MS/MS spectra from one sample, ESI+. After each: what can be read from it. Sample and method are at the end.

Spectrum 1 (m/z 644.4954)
- Dominant [25-100%]: 89.0597 [C4H9O2+]	133.0857 [C6H13O3+]	177.1122 [C8H17O4+]
- Intermediate [5-25%]: 59.0493 [C3H7O+]	82.0227	102.0995	216.8049	292.3319	321.8582	362.8313	459.2808 [C20H43O11+]	510.7626	614.7015
Assignment: C32H70NO11+; most likely C32H66O11 as [M+NH4]+. No structure assigned. Class: Organooxygen compounds. Estimated probability 0.85.
Ranked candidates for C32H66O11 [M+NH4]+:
CCCCCCCCCCCCOCCOCCOCCOCCOCCOCCOCCOCCOCCOCCO, p=0.37
CC(C)CC(C)CC(CC(C)C)OCCOCCOCCOCCOCCOCCOCCOCCOCCOCCO, p=0.06
CCCCCCCCCCC(C)OCCOCCOCCOCCOCCOCCOCCOCCOCCOCCO (in silico), p=0.04
not listed, p=0.53

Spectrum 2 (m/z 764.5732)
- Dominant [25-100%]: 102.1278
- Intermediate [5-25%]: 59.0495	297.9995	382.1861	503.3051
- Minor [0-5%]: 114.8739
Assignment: Low-mass fragments fit 102.1278 C6H16N+, 59.0495 C3H7O+.

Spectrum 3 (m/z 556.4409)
- Dominant [25-100%]: 89.0596 [C4H9O2+]	133.0859 [C6H13O3+]	177.1121 [C8H17O4+]	371.2269 [C16H35O9+]
- Intermediate [5-25%]: 118.1461	327.1984	334.8503	393.8108	399.7035	439.6685	450.5372	464.0947	544.0504
Assignment: [M+NH4]+ of C28H58O9; probably Octaethylene glycol monododecyl ether, CCCCCCCCCCCCOCCOCCOCCOCCOCCOCCOCCOCCO or a near isomer. Class: Organooxygen compounds. Estimated probability 0.73.
Ranked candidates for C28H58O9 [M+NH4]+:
Octaethylene glycol monododecyl ether, CCCCCCCCCCCCOCCOCCOCCOCCOCCOCCOCCOCCO, p=0.73
not listed, p=0.27

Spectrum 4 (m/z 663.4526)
- Dominant [25-100%]: 495.2661 [C30H40O4P+]	551.3289 [C34H48O4P+]	607.3923 [C38H56O4P+ loss of C4H8]
- Intermediate [5-25%]: 439.2020 [C26H32O4P+]	663.4512 [C42H64O4P+ (precursor)]
- Minor [0-5%]: 53.0722	285.1987	332.8618	380.7755
Assignment: Likely Tris(2,4-di-tert-butylphenyl)phosphate, CC(C)(C)c1ccc(OP(=O)(Oc2ccc(C(C)(C)C)cc2C(C)(C)C)Oc2ccc(C(C)(C)C)cc2C(C)(C)C)c(C(C)(C)C)c1 (C42H63O4P, [M+H]+). Class: Organic phosphoric acids and derivatives. Estimated probability 0.80.
Ranked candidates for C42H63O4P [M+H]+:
Tris(2,4-di-tert-butylphenyl)phosphate, CC(C)(C)c1ccc(OP(=O)(Oc2ccc(C(C)(C)C)cc2C(C)(C)C)Oc2ccc(C(C)(C)C)cc2C(C)(C)C)c(C(C)(C)C)c1, p=0.80
tris(3,5-ditert-butylphenyl) phosphate, CC(C)(C)c1cc(OP(=O)(Oc2cc(C(C)(C)C)cc(C(C)(C)C)c2)Oc2cc(C(C)(C)C)cc(C(C)(C)C)c2)cc(C(C)(C)C)c1, p=0.04
not listed, p=0.16

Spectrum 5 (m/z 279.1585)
- Dominant [25-100%]: 149.0233 [C8H5O3+]
- Minor [0-5%]: 57.0701	167.0334	180.9040
Assignment: C16H23O4+; most likely C16H22O4 as [M+H]+. No structure assigned. Class: Benzene and substituted derivatives. Estimated probability 0.74.
Ranked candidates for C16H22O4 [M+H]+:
Dibutyl phthalate, CCCCOC(=O)c1ccccc1C(=O)OCCCC, p=0.41
Octyl hydrogen phthalate, CCCCCCCCOC(=O)c1ccccc1C(=O)O, p=0.04
not listed, p=0.55

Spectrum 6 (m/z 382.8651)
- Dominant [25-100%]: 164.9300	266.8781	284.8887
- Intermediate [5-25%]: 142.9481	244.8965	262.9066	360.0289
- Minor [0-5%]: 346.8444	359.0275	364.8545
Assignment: Reads as inorganic or metal-containing ion. Estimated probability 0.80.

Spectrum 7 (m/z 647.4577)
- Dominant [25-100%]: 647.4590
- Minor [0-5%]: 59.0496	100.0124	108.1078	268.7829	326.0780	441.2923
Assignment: Best ion formula, uncertain: C42H64O3P+. A better scan would help confirm this.

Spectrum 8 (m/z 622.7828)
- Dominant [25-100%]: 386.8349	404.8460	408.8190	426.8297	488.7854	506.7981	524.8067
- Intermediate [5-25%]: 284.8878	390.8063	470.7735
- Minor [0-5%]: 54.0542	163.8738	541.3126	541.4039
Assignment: Reads as inorganic or metal-containing ion. Estimated probability 0.80.

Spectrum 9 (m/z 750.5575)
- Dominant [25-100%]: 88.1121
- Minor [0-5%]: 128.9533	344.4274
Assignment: Low-mass fragments fit 88.1121 C5H14N+. Formula candidates: C49H72N3O3+ 0.34.

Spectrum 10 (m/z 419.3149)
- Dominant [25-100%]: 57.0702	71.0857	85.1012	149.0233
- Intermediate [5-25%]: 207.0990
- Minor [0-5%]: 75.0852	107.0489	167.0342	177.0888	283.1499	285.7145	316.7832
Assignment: Formula candidates: C26H43O4+ 0.65. Under C26H43O4+: fragments: 149.0233 C8H5O3+, 85.1012 C6H13+, 71.0857 C5H11+, 57.0702 C4H9+. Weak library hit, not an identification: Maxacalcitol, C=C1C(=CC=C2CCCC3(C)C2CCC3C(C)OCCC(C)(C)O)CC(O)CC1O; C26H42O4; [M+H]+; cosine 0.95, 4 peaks.

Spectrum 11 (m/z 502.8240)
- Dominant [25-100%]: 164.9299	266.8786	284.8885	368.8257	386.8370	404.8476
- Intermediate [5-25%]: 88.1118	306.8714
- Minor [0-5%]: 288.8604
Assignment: Reads as inorganic or metal-containing ion. Estimated probability 0.80.

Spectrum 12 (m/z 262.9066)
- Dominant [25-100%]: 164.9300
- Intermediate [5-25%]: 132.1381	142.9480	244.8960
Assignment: Reads as inorganic or metal-containing ion. Estimated probability 0.80.

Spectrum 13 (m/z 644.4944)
- Dominant [25-100%]: 89.0597 [C4H9O2+]	133.0859 [C6H13O3+]	177.1123 [C8H17O4+]
- Intermediate [5-25%]: 55.9065	55.9401	161.0117	256.2573	459.2780
Assignment: C32H70NO11+; most likely C32H66O11 as [M+NH4]+. No structure assigned. Estimated probability 0.88.
Ranked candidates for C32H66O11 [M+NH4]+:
CCCCCCCCCCCCOCCOCCOCCOCCOCCOCCOCCOCCOCCOCCO, p=0.37
CC(C)CC(C)CC(CC(C)C)OCCOCCOCCOCCOCCOCCOCCOCCOCCOCCO, p=0.06
CCCCCCCCCCC(C)OCCOCCOCCOCCOCCOCCOCCOCCOCCOCCO (in silico), p=0.04
not listed, p=0.53

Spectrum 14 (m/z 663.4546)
- Dominant [25-100%]: 495.2650 [C30H40O4P+]	551.3277 [C34H48O4P+]	607.3893 [C38H56O4P+ loss of C4H8]
- Intermediate [5-25%]: 439.2046 [C26H32O4P+]	663.4484 [C42H64O4P+ (precursor)]
Assignment: Likely Tris(2,4-di-tert-butylphenyl)phosphate, CC(C)(C)c1ccc(OP(=O)(Oc2ccc(C(C)(C)C)cc2C(C)(C)C)Oc2ccc(C(C)(C)C)cc2C(C)(C)C)c(C(C)(C)C)c1 (C42H63O4P, [M+H]+). Class: Organic phosphoric acids and derivatives. Estimated probability 0.80.
Ranked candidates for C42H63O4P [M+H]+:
Tris(2,4-di-tert-butylphenyl)phosphate, CC(C)(C)c1ccc(OP(=O)(Oc2ccc(C(C)(C)C)cc2C(C)(C)C)Oc2ccc(C(C)(C)C)cc2C(C)(C)C)c(C(C)(C)C)c1, p=0.80
tris(3,5-ditert-butylphenyl) phosphate, CC(C)(C)c1cc(OP(=O)(Oc2cc(C(C)(C)C)cc(C(C)(C)C)c2)Oc2cc(C(C)(C)C)cc(C(C)(C)C)c2)cc(C(C)(C)C)c1, p=0.04
not listed, p=0.16

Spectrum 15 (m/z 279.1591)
- Dominant [25-100%]: 149.0234 [C8H5O3+]
- Minor [0-5%]: 57.0703 [C4H9+]	180.9042
Assignment: Tentatively Dibutyl phthalate, CCCCOC(=O)c1ccccc1C(=O)OCCCC or a related isomer (C16H22O4, [M+H]+). Estimated probability 0.67.
Ranked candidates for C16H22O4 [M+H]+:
Dibutyl phthalate, CCCCOC(=O)c1ccccc1C(=O)OCCCC, p=0.67
Diisobutyl phthalate, CC(C)COC(=O)c1ccccc1C(=O)OCC(C)C, p=0.09
not listed, p=0.24

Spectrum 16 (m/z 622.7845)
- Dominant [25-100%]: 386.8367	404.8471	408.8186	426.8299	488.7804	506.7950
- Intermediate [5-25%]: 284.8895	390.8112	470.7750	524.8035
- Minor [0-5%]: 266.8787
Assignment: Reads as inorganic or metal-containing ion. Estimated probability 0.80.

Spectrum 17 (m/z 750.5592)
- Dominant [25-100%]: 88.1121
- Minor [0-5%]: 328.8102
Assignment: Low-mass fragments fit 88.1121 C5H14N+. Formula candidates: C47H77NO4P+ 0.09.

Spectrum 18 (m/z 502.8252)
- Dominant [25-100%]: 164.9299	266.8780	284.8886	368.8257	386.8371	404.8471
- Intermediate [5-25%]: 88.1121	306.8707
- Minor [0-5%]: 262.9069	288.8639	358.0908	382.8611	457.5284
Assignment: Reads as inorganic or metal-containing ion. Estimated probability 0.80.

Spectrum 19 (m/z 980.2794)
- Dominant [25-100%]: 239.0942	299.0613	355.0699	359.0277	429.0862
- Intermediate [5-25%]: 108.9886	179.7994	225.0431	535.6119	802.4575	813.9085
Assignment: Reads as siloxane background ion. Estimated probability 0.95.

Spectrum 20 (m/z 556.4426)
- Dominant [25-100%]: 89.0596 [C4H9O2+]	133.0861 [C6H13O3+]	177.1125 [C8H17O4+]	371.2291
- Intermediate [5-25%]: 53.9901	171.9055	489.8952	551.3021
Assignment: [M+NH4]+ of C28H58O9; probably Octaethylene glycol monododecyl ether, CCCCCCCCCCCCOCCOCCOCCOCCOCCOCCOCCOCCO or a near isomer. Class: Organooxygen compounds. Estimated probability 0.75.
Ranked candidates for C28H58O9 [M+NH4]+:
Octaethylene glycol monododecyl ether, CCCCCCCCCCCCOCCOCCOCCOCCOCCOCCOCCOCCO, p=0.75
not listed, p=0.25

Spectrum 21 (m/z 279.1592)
- Dominant [25-100%]: 149.0233 [C8H5O3+]
- Minor [0-5%]: 57.0703 [C4H9+]	180.9044
Assignment: Tentatively Dibutyl phthalate, CCCCOC(=O)c1ccccc1C(=O)OCCCC or a related isomer (C16H22O4, [M+H]+). Class: Benzene and substituted derivatives. Estimated probability 0.67.
Ranked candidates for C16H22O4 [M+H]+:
Dibutyl phthalate, CCCCOC(=O)c1ccccc1C(=O)OCCCC, p=0.67
Diisobutyl phthalate, CC(C)COC(=O)c1ccccc1C(=O)OCC(C)C, p=0.09
not listed, p=0.24

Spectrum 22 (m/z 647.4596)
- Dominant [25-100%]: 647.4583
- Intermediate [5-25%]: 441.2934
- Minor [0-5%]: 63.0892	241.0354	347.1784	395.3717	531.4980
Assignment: Best ion formula, uncertain: C42H64O3P+.

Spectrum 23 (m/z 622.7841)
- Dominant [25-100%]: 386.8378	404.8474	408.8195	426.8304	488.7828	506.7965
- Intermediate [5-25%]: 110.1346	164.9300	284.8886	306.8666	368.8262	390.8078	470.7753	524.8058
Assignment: Reads as inorganic or metal-containing ion. Estimated probability 0.80.

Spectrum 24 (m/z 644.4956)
- Dominant [25-100%]: 89.0598 [C4H9O2+]	133.0857 [C6H13O3+]	177.1122 [C8H17O4+]
- Intermediate [5-25%]: 59.0494 [C3H7O+]	87.0446 [C4H7O2+]	133.9606	230.1847	265.1668 [C15H23NO3+•]	333.3048	390.4401	459.2757
Assignment: C32H70NO11+; most likely C32H66O11 as [M+NH4]+. No structure assigned. Class: Organooxygen compounds. Estimated probability 0.88.
Ranked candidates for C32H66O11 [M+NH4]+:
CCCCCCCCCCCCOCCOCCOCCOCCOCCOCCOCCOCCOCCOCCO, p=0.37
CC(C)CC(C)CC(CC(C)C)OCCOCCOCCOCCOCCOCCOCCOCCOCCOCCO, p=0.06
CCCCCCCCCCC(C)OCCOCCOCCOCCOCCOCCOCCOCCOCCOCCO (in silico), p=0.04
not listed, p=0.53

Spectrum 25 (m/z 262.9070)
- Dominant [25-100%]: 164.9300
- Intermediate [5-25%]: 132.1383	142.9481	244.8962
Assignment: Reads as inorganic or metal-containing ion. Estimated probability 0.80.

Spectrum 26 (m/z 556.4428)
- Dominant [25-100%]: 89.0597 [C4H9O2+]	133.0859 [C6H13O3+]	177.1120 [C8H17O4+]	371.2261
- Intermediate [5-25%]: 50.0456	352.4002	538.5175
Assignment: [M+NH4]+ of C28H58O9; probably Octaethylene glycol monododecyl ether, CCCCCCCCCCCCOCCOCCOCCOCCOCCOCCOCCOCCO or a near isomer. Class: Organooxygen compounds. Estimated probability 0.75.
Ranked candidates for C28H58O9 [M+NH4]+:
Octaethylene glycol monododecyl ether, CCCCCCCCCCCCOCCOCCOCCOCCOCCOCCOCCOCCO, p=0.75
not listed, p=0.25

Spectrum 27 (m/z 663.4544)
- Dominant [25-100%]: 495.2656 [C30H40O4P+]	551.3278 [C34H48O4P+]	607.3894 [C38H56O4P+ loss of C4H8]
- Intermediate [5-25%]: 439.2049
- Minor [0-5%]: 59.0495	71.0455	107.8878	176.9742	256.9287	389.7604	473.0496	663.4583 [C42H64O4P+ (precursor)]
Assignment: Likely Tris(2,4-di-tert-butylphenyl)phosphate, CC(C)(C)c1ccc(OP(=O)(Oc2ccc(C(C)(C)C)cc2C(C)(C)C)Oc2ccc(C(C)(C)C)cc2C(C)(C)C)c(C(C)(C)C)c1 (C42H63O4P, [M+H]+). Class: Organic phosphoric acids and derivatives. Estimated probability 0.80.
Ranked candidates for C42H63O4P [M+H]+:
Tris(2,4-di-tert-butylphenyl)phosphate, CC(C)(C)c1ccc(OP(=O)(Oc2ccc(C(C)(C)C)cc2C(C)(C)C)Oc2ccc(C(C)(C)C)cc2C(C)(C)C)c(C(C)(C)C)c1, p=0.80
tris(3,5-ditert-butylphenyl) phosphate, CC(C)(C)c1cc(OP(=O)(Oc2cc(C(C)(C)C)cc(C(C)(C)C)c2)Oc2cc(C(C)(C)C)cc(C(C)(C)C)c2)cc(C(C)(C)C)c1, p=0.04
not listed, p=0.16

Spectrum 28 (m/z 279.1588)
- Dominant [25-100%]: 149.0233 [C8H5O3+]
- Minor [0-5%]: 57.0702 [C4H9+]	167.0338	180.9038
Assignment: C16H23O4+; most likely C16H22O4 as [M+H]+. No structure assigned. Class: Benzene and substituted derivatives. Estimated probability 0.78.
Ranked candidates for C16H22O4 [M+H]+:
Dibutyl phthalate, CCCCOC(=O)c1ccccc1C(=O)OCCCC, p=0.47
Octyl hydrogen phthalate, CCCCCCCCOC(=O)c1ccccc1C(=O)O, p=0.08
Diisobutyl phthalate, CC(C)COC(=O)c1ccccc1C(=O)OCC(C)C, p=0.05
Butyl isobutyl phthalate, CCCCOC(=O)c1ccccc1C(=O)OCC(C)C, p=0.04
not listed, p=0.36

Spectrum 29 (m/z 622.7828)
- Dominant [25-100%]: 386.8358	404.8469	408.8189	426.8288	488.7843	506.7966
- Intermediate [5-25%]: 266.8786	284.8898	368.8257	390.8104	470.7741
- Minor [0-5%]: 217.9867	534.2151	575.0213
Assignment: Reads as inorganic or metal-containing ion. Estimated probability 0.80.

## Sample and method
Organism: Homo sapiens
Mass spectrometer: Thermo Q Exactive Orbitrap
Study design: Lipidomics of LNCaP AI prostate cancer cells, with THEM6 knockout clones studied against control cells. Runs are labelled T0, T1 and T7 across three independent experiments, and in positive and negative polarity.
Material: LNCaP AI cells
Extract: butanol-methanol (1:1)
Method: positive polarity, reversed-phase C18
This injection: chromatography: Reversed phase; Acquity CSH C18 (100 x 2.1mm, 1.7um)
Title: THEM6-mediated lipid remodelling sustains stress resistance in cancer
